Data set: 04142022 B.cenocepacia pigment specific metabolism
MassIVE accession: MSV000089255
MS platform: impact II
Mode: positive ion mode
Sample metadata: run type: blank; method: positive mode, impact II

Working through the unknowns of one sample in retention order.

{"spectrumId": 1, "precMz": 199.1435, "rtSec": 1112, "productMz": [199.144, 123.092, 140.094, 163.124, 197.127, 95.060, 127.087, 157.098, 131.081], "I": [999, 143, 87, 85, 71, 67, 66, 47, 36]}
Ion formula probably C10H19N2O2+.
Fragment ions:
- 199.144: C10H19N2O2+ (precursor)
- 163.124: C10H15N2+ (loss of 2 H2O)
- 157.098: C7H13N2O2+ (loss of C3H6)
- 131.081: C5H11N2O2+ (loss of C5H8)
- 127.087: C6H11N2O+ (loss of C4H8O)
- 123.092: C7H11N2+ (loss of C3H8O2)
- 95.060: C5H7N2+

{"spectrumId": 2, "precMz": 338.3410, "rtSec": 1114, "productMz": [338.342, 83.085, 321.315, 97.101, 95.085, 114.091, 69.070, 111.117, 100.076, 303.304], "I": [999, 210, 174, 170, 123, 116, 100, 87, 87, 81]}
Likely formula C22H43NO ([M+H]+, ion C22H44NO+).
Fragment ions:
- 338.342: C22H44NO+ (precursor)
- 321.315: C22H41O+ (loss of NH3)
- 303.304: C22H39+ (loss of H2O + NH3)
- 114.091: C6H12NO+
- 111.117: C8H15+
- 100.076: C5H10NO+
- 97.101: C7H13+
- 95.085: C7H11+
- 83.085: C6H11+
- 69.070: C5H9+

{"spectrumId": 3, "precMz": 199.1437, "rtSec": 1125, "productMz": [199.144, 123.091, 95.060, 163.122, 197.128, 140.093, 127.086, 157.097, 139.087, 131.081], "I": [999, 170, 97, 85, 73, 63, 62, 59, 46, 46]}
Ion formula probably C10H19N2O2+.
Fragment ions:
- 199.144: C10H19N2O2+ (precursor)
- 163.122: C10H15N2+ (loss of 2 H2O)
- 157.097: C7H13N2O2+ (loss of C3H6)
- 139.087: C7H11N2O+ (loss of C3H8O)
- 131.081: C5H11N2O2+ (loss of C5H8)
- 127.086: C6H11N2O+ (loss of C4H8O)
- 123.091: C7H11N2+ (loss of C3H8O2)
- 95.060: C5H7N2+
